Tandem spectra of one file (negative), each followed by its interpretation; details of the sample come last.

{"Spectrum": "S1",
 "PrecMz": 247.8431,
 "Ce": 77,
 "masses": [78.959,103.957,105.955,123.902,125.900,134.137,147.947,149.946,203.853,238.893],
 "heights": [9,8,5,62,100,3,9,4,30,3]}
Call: Reads as inorganic or metal-containing ion. Retention time: 727 s.

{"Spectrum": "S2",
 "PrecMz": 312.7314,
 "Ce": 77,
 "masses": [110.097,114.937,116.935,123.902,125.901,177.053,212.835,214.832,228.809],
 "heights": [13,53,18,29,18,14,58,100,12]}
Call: Reads as inorganic or metal-containing ion. Retention time: 771 s.

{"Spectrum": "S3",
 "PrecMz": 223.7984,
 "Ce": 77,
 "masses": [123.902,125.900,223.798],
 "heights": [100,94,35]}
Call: Reads as inorganic or metal-containing ion. A better scan would help confirm this. Retention time: 721 s.

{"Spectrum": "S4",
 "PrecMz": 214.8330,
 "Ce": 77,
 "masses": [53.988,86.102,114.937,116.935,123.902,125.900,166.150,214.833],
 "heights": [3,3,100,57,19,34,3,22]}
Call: Reads as inorganic or metal-containing ion. Retention time: 746 s.

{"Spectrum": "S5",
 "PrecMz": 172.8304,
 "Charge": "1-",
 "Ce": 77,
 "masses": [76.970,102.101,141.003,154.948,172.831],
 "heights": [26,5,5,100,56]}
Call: Reads as inorganic or metal-containing ion. The spectrum may be mixed. Retention time: 751 s.

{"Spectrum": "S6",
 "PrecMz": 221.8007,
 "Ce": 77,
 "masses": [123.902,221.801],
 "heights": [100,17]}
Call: Reads as inorganic or metal-containing ion. A better scan would help confirm this. Retention time: 754 s.

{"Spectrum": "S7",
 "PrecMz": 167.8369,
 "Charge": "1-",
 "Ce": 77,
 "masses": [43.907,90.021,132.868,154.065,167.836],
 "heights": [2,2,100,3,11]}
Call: Reads as inorganic or metal-containing ion. Retention time: 726 s.

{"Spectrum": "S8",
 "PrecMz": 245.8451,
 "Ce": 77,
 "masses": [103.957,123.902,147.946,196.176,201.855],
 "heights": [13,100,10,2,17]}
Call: Reads as inorganic or metal-containing ion. Retention time: 771 s.

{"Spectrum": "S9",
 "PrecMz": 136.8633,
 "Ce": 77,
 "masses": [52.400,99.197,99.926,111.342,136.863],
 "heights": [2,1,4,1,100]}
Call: Reads as inorganic or metal-containing ion. A better scan would help confirm this. Retention time: 772 s.

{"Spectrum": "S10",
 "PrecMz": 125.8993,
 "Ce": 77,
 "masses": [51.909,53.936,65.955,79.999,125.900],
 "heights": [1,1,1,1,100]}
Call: Reads as inorganic or metal-containing ion. Retention time: 719 s.

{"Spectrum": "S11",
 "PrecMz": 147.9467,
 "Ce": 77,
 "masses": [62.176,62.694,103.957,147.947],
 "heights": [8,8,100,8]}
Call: Reads as inorganic or metal-containing ion. A better scan would help confirm this. Retention time: 737 s.

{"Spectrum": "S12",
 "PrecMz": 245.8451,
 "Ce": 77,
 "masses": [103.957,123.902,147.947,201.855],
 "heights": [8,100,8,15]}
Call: Reads as inorganic or metal-containing ion. Retention time: 733 s.

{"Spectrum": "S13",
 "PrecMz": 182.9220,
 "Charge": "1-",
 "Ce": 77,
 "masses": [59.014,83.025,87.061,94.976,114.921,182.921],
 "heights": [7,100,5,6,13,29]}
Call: No confident match or formula. Retention time: 738 s.

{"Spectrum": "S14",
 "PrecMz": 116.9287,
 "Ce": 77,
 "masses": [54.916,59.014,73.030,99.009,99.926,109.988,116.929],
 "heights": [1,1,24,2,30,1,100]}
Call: Not annotated. Retention time: 729 s.

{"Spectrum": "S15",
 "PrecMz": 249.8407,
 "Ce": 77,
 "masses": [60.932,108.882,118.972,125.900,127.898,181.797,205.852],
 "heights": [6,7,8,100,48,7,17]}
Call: Reads as inorganic or metal-containing ion. Retention time: 725 s.

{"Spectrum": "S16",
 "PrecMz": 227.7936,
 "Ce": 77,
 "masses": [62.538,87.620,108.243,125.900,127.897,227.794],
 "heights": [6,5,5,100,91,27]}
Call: Reads as inorganic or metal-containing ion. A better scan would help confirm this. Retention time: 725 s.

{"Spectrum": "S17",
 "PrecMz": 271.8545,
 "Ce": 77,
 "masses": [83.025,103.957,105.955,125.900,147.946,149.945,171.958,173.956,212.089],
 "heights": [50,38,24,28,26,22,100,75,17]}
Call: Reads as inorganic or metal-containing ion. Retention time: 721 s.

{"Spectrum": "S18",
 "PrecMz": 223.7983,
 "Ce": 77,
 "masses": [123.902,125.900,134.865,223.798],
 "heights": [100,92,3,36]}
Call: Reads as inorganic or metal-containing ion. A better scan would help confirm this. Retention time: 771 s.

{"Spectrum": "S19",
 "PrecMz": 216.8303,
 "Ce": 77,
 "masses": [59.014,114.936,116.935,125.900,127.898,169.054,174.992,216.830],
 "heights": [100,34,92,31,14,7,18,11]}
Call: Reads as inorganic or metal-containing ion. Retention time: 737 s.

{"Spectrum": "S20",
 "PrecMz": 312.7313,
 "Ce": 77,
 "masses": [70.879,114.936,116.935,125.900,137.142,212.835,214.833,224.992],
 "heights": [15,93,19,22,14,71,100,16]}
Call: Reads as inorganic or metal-containing ion. Retention time: 722 s.

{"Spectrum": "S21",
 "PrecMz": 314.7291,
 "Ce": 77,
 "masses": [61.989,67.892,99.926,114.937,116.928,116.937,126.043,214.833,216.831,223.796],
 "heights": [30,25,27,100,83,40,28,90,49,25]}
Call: Reads as inorganic or metal-containing ion. Retention time: 720 s.

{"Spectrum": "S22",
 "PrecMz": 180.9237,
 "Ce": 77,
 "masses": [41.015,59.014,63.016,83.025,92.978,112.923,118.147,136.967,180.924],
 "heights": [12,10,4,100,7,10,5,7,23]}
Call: No confident match or formula. Retention time: 761 s.

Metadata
MS platform: Thermo Orbitrap Exploris 240
Run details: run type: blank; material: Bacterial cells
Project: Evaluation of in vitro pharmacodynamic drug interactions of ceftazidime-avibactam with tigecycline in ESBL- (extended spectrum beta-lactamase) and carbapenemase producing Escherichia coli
